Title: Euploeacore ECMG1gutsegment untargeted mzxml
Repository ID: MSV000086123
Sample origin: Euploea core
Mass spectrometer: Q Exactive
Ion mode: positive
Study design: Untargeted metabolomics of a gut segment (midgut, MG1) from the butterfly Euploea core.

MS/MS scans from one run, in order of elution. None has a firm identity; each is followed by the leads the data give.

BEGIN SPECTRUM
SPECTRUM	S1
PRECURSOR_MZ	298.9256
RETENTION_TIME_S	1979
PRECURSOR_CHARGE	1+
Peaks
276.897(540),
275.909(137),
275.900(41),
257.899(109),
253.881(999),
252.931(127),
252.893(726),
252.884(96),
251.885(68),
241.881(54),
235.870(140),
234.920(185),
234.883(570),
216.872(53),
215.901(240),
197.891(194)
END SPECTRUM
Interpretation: Likely inorganic or metal-containing ion. Estimated probability 0.80.

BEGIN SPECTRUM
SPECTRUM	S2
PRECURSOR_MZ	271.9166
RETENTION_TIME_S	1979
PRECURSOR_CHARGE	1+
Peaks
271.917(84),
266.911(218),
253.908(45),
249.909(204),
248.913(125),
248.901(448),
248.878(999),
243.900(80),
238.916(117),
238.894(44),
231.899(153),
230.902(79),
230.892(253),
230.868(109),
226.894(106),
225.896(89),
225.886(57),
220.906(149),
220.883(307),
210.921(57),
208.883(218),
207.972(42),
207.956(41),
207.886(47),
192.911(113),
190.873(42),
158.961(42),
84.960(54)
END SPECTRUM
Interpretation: Likely inorganic or metal-containing ion. Estimated probability 0.80.

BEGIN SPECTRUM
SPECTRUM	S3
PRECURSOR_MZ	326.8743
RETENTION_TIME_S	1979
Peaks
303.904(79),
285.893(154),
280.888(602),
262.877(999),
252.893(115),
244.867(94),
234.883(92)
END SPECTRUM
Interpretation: Likely inorganic or metal-containing ion. Estimated probability 0.80.

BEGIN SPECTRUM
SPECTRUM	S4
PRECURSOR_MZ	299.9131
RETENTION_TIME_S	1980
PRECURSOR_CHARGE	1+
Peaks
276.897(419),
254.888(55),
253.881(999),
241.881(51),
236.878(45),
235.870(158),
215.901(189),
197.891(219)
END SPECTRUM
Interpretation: Likely inorganic or metal-containing ion. Estimated probability 0.80.

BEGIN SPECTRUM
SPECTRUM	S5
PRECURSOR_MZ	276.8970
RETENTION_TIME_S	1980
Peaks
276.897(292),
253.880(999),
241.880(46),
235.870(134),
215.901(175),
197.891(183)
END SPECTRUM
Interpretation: Likely inorganic or metal-containing ion. Estimated probability 0.80.

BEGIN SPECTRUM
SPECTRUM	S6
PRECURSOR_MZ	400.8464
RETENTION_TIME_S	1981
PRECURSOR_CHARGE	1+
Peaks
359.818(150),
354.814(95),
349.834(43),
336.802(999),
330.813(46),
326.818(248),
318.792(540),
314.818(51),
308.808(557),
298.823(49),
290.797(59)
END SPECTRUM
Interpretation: Likely inorganic or metal-containing ion. Estimated probability 0.80.

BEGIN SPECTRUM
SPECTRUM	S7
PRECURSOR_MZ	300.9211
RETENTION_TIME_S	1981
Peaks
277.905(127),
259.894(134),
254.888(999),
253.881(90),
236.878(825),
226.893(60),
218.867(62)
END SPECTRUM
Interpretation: Likely inorganic or metal-containing ion. Estimated probability 0.80.

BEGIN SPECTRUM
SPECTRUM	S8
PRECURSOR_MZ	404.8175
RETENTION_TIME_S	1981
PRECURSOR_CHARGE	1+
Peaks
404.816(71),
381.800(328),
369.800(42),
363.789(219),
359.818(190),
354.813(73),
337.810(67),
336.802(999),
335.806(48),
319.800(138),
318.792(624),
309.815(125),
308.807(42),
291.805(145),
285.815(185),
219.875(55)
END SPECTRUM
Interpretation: Likely inorganic or metal-containing ion. Estimated probability 0.80.

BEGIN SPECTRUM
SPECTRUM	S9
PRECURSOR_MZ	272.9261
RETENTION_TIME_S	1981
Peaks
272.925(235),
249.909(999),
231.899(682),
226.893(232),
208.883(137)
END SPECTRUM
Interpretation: Likely inorganic or metal-containing ion. Estimated probability 0.80.

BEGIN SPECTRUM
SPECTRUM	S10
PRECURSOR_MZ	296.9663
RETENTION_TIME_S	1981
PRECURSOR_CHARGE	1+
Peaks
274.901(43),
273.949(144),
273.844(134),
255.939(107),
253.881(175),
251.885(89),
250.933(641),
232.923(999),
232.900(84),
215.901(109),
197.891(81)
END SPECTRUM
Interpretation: Likely inorganic or metal-containing ion. Estimated probability 0.80.

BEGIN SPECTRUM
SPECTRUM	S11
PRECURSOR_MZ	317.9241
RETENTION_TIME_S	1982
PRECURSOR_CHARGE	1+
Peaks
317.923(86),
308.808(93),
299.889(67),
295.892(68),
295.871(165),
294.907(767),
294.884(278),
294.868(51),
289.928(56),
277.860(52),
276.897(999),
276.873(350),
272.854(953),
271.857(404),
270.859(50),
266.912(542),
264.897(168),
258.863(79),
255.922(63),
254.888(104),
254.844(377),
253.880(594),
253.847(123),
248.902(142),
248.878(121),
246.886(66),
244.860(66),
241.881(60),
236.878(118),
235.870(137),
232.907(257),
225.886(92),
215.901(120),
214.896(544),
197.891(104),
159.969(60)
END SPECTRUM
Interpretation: Likely inorganic or metal-containing ion. Estimated probability 0.80.

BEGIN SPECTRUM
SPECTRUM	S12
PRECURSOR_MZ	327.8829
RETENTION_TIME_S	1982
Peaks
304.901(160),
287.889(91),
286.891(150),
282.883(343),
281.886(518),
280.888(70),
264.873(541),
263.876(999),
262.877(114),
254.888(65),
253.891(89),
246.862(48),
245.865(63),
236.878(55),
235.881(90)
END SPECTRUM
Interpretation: Likely inorganic or metal-containing ion. Estimated probability 0.80.

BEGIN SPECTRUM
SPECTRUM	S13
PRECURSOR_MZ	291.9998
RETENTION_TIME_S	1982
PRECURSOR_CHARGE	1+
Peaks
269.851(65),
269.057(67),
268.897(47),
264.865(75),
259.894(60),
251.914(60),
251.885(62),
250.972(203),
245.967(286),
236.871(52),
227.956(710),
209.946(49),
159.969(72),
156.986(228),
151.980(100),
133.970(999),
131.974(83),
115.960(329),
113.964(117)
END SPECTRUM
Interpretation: Likely inorganic or metal-containing ion. Estimated probability 0.80.

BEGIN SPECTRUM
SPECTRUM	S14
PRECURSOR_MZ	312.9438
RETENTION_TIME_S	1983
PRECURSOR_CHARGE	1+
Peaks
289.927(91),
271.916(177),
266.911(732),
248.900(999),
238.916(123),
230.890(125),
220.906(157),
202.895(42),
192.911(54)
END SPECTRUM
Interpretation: Likely inorganic or metal-containing ion. Estimated probability 0.80.

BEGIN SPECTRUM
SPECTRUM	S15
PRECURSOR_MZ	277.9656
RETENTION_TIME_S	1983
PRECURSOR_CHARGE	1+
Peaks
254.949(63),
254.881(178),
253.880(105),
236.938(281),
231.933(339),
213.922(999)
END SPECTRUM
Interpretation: Likely inorganic or metal-containing ion. Estimated probability 0.80.

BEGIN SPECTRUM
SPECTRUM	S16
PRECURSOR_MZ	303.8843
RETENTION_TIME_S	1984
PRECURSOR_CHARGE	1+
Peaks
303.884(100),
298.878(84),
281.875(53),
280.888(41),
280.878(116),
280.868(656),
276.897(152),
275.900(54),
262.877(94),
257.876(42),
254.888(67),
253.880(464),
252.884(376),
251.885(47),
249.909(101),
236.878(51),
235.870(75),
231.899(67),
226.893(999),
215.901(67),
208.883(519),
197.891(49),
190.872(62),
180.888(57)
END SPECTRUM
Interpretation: Likely inorganic or metal-containing ion. Estimated probability 0.80.
